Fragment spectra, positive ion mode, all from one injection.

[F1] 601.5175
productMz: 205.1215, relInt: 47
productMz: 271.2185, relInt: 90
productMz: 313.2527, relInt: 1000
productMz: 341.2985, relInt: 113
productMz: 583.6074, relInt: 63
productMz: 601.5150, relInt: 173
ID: Ion formula probably C39H69O4+. Elutes at 48.7 min.
Peak assignments: 205.1215 C13H17O2+; 313.2527 C22H33O+; 601.5150 C39H69O4+ precursor

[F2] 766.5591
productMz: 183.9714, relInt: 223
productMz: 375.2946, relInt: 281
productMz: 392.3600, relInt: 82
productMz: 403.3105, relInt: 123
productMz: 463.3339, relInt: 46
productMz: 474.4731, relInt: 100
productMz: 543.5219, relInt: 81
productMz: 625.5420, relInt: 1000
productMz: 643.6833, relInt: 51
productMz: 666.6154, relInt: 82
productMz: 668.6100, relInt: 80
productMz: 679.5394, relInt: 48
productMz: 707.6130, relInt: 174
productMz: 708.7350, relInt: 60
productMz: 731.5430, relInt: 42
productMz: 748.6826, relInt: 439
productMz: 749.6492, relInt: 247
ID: Ion formula probably C40H81NO10P+. Elutes at 48.8 min.

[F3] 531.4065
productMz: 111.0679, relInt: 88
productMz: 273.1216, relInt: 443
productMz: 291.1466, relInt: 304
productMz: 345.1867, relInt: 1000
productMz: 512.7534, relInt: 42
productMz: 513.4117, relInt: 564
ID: Ion formula probably C30H59O5S+. This scan alone may not settle the call. Much of the strong signal is not assigned to this ion. Elutes at 48.8 min.

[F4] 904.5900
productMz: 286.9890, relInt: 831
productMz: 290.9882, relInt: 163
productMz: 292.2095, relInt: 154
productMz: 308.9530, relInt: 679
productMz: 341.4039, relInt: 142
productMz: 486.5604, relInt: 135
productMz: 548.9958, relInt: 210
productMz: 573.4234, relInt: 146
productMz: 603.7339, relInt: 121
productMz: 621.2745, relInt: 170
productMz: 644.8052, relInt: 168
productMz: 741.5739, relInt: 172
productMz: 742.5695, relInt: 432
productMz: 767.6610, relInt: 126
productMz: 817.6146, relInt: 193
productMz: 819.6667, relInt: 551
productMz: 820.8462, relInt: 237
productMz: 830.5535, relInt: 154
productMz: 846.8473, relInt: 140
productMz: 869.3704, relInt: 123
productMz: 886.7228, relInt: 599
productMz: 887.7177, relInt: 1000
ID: Ion formula probably C47H87NO13P+. This scan alone may not settle the call. Elutes at 48.9 min.

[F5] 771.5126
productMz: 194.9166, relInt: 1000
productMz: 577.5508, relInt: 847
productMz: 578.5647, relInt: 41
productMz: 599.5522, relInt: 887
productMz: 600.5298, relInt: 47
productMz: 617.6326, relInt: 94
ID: Ion formula probably C40H77NaO10P+. This ion alone may not settle the call. Elutes at 48.9 min.
Peak assignments: 577.5508 C36H74NaO3+; 599.5522 C37H76O3P+

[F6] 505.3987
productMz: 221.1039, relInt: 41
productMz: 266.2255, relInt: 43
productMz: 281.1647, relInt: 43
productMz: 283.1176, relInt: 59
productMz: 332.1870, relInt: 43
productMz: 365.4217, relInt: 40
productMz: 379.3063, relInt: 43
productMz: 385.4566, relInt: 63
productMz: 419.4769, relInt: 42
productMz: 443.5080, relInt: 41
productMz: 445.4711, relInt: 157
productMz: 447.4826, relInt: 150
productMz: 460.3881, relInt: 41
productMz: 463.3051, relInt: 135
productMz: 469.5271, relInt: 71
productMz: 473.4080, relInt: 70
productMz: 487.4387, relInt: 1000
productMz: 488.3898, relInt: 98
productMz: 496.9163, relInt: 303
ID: Reads as siloxane background ion. This scan alone may not settle the call. Elutes at 48.9 min.

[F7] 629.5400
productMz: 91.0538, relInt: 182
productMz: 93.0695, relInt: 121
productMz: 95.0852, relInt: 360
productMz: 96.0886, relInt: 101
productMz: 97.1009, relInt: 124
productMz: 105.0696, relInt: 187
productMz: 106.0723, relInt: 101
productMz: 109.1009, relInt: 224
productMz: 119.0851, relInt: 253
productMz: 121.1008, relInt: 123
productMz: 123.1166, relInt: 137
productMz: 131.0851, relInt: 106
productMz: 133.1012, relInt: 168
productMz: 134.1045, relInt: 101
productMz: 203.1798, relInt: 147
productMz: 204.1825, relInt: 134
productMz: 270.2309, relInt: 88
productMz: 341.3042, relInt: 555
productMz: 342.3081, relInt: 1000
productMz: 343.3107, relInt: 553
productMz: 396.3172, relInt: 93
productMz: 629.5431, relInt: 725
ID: Ion formula probably C41H71O4+. The selected precursor is its M+2 isotope peak. Elutes at 49.1 min.

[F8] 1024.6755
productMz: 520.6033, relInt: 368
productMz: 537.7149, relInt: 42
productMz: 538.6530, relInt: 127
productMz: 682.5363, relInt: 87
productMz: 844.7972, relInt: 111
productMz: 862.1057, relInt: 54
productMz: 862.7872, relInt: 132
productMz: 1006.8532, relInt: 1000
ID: Ion formula probably C52H98NO18+. This scan alone may not settle the call. Much of the strong signal is not assigned to this ion. Elutes at 49.2 min.

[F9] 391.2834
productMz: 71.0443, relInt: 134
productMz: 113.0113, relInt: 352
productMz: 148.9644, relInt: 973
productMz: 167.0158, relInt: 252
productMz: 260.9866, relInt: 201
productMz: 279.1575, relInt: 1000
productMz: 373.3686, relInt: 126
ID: Ion formula probably C24H39O4+. Much of the strong signal is not assigned to this ion. Elutes at 49.3 min.

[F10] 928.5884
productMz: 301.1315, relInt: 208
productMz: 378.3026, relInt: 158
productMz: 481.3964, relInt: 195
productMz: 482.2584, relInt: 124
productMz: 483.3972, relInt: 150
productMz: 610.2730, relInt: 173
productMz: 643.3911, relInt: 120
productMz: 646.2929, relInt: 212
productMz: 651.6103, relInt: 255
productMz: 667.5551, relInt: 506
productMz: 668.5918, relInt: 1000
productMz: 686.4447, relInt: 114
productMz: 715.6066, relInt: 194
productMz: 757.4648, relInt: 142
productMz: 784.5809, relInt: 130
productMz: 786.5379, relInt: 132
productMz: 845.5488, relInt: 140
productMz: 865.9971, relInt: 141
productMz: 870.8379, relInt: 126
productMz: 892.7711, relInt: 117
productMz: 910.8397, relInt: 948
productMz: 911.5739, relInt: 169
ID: Ion formula probably C49H87NO13P+. This scan alone may not settle the call. Elutes at 49.4 min.
Peak assignments: 301.1315 C17H19NO4+•; 610.2730 C27H47O13P+•; 715.6066 C42H83O8+; 757.4648 C40H70O11P+; 845.5488 C45H82O12P+ (loss of C4H5NO)

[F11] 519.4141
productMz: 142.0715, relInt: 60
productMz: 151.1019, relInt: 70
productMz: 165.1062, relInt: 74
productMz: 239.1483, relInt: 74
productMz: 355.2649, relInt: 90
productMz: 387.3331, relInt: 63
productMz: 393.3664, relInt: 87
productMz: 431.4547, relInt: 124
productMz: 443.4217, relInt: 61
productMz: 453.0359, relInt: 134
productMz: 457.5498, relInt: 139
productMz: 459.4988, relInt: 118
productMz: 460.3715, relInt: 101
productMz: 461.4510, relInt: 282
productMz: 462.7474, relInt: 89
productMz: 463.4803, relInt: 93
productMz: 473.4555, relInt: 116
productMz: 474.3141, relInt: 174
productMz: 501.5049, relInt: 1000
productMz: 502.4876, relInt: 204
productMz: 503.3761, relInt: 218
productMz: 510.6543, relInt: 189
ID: Ion formula probably C31H55N2O4+. This scan alone may not settle the call. Much of the strong signal is not assigned to this ion. Elutes at 49.4 min.

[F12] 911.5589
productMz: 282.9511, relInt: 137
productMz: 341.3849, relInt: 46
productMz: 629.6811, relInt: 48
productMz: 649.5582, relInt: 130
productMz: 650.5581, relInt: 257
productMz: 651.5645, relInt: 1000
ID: Likely the lipid PI 38:3 (C47H85O13P, [M+Na]+). This scan alone may not settle the call. Elutes at 49.5 min.
Peak assignments: 649.5582 C37H77O8+

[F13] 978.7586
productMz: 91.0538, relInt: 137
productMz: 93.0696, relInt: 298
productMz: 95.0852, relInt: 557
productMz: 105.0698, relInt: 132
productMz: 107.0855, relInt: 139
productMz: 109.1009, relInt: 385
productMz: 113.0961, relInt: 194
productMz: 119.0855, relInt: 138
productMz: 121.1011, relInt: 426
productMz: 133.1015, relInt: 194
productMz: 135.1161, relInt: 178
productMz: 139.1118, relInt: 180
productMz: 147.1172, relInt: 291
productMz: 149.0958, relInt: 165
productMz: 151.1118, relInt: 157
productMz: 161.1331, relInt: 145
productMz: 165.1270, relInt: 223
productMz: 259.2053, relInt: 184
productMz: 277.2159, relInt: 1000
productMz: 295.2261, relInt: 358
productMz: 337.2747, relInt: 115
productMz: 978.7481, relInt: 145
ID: C57H104NO11+; most likely C57H100O11 as [M+NH4]+. No structure assigned. Likely class: Glycerolipids. Elutes at 49.5 min.
Peak assignments: 91.0538 C7H7+; 93.0696 C7H9+; 95.0852 C7H11+; 105.0698 C8H9+; 107.0855 C8H11+; 109.1009 C8H13+; 113.0961 C7H13O+; 119.0855 C9H11+; 121.1011 C9H13+; 133.1015 C10H13+; 135.1161 C10H15+; 139.1118 C9H15O+; 147.1172 C11H15+; 149.0958 C10H13O+; 151.1118 C10H15O+; 161.1331 C12H17+; 165.1270 C11H17O+; 259.2053 C18H27O+; 277.2159 C18H29O2+; 295.2261 C18H31O3+; 337.2747 C21H37O3+; 978.7481 C57H104NO11+ precursor

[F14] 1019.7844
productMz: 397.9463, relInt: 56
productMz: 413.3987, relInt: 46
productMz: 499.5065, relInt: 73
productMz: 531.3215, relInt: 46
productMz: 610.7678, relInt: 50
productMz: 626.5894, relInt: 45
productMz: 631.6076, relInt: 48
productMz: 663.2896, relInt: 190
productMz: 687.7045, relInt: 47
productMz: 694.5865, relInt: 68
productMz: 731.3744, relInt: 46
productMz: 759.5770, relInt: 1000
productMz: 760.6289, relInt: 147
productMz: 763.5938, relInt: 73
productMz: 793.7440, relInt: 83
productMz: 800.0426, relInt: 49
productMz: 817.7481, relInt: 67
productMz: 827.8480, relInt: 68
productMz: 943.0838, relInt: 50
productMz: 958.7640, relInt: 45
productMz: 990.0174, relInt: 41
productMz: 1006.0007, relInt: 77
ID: Ion formula probably C59H107N2O11+. This ion alone may not settle the call. Elutes at 49.5 min.
Peak assignments: 413.3987 C26H53O3+; 499.5065 C32H67O3+; 759.5770 C46H79O8+; 760.6289 C43H86NO9+; 763.5938 C42H83O11+; 793.7440 C54H97O3+; 817.7481 C49H101O8+; 958.7640 C58H104NO9+ (loss of CH3NO2)

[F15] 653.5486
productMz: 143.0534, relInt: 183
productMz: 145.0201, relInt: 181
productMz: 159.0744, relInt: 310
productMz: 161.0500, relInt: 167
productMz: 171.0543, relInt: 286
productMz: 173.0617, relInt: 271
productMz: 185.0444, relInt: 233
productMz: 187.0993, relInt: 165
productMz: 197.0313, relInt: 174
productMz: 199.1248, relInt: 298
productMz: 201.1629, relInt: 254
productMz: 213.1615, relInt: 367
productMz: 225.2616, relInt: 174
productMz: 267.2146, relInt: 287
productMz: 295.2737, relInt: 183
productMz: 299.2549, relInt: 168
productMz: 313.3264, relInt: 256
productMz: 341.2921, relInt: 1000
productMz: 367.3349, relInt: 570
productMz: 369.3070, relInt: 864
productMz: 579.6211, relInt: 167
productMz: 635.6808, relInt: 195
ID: The ion is C43H73O4+. This scan alone may not settle the call. Elutes at 49.6 min.

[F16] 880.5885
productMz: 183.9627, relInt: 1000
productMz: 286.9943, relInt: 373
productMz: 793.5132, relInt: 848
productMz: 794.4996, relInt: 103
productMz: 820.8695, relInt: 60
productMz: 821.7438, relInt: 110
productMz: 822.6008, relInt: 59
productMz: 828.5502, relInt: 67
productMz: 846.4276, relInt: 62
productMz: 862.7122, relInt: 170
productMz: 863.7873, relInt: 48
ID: Tentatively the lipid PI 36:2 (C45H83O13P, [M+NH4]+). This ion alone may not settle the call. Elutes at 49.6 min.
Peak assignments: 286.9943 C10H8O8P+

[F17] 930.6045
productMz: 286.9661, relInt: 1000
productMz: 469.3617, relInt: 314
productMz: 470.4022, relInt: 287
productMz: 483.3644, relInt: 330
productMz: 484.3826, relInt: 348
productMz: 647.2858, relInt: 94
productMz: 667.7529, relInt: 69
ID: Ion formula probably C49H89NO13P+. This scan alone may not settle the call. Elutes at 49.6 min.

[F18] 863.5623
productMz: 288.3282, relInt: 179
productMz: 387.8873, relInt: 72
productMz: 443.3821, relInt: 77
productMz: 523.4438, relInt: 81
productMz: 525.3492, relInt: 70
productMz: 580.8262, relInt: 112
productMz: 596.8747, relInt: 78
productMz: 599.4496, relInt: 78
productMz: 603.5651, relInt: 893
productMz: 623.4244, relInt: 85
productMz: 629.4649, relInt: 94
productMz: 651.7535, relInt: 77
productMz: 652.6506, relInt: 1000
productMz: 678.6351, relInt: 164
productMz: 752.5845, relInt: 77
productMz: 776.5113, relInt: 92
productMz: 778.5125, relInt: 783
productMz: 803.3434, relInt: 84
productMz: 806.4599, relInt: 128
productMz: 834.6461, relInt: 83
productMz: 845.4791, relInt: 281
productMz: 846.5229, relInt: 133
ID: The ion is C45H84O13P+. This ion alone may not settle the call. Elutes at 49.7 min.

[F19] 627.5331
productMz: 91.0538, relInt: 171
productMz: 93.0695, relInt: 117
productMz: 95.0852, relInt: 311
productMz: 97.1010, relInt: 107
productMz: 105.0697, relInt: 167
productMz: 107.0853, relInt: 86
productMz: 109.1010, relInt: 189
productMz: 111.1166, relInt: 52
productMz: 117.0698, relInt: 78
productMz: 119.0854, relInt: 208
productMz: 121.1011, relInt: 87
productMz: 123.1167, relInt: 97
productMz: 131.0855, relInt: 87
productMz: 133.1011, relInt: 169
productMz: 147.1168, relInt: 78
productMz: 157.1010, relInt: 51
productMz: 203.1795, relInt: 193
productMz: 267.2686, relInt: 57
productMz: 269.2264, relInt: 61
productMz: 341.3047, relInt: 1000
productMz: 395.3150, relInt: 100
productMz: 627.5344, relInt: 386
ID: Ion formula probably C41H71O4+. Elutes at 49.7 min.
Peak assignments: 91.0538 C7H7+; 93.0695 C7H9+; 95.0852 C7H11+; 97.1010 C7H13+; 105.0697 C8H9+; 107.0853 C8H11+; 109.1010 C8H13+; 111.1166 C8H15+; 117.0698 C9H9+; 119.0854 C9H11+; 121.1011 C9H13+; 123.1167 C9H15+; 131.0855 C10H11+; 133.1011 C10H13+; 147.1168 C11H15+; 157.1010 C12H13+; 203.1795 C15H23+; 267.2686 C18H35O+; 269.2264 C20H29+; 341.3047 C21H41O3+; 395.3150 C24H43O4+; 627.5344 C41H71O4+ precursor

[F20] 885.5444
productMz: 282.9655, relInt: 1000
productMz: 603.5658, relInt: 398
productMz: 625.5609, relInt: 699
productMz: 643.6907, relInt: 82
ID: The ion is C45H83NaO13P+. This scan alone may not settle the call. Elutes at 49.8 min.

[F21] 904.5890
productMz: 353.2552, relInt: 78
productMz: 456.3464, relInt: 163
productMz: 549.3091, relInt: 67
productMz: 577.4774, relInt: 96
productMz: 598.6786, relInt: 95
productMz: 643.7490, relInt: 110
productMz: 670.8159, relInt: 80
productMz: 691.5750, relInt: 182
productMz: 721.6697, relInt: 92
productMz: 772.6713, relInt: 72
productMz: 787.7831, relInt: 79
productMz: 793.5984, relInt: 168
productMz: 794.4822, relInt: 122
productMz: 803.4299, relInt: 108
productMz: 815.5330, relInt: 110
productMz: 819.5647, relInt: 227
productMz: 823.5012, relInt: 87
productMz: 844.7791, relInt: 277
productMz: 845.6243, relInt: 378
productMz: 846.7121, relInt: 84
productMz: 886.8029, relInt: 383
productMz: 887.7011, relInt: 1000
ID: Ion formula probably C47H87NO13P+. Elutes at 49.9 min.

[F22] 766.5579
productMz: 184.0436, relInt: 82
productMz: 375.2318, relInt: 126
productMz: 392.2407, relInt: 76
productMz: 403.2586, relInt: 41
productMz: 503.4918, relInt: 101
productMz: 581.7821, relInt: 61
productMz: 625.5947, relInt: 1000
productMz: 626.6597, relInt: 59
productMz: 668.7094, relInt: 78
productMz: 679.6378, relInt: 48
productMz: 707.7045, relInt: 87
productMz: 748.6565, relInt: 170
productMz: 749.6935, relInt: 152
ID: Ion formula probably C40H81NO10P+. This scan alone may not settle the call. Elutes at 49.9 min.

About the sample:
Organism or sample type: Homo sapiens
Instrument: LTQ Orbitrap Velos
Material: Calu-3 2B4 cells
Time: 0 hours
Treatment: mock infection
Method: lipidomics, positive mode
Data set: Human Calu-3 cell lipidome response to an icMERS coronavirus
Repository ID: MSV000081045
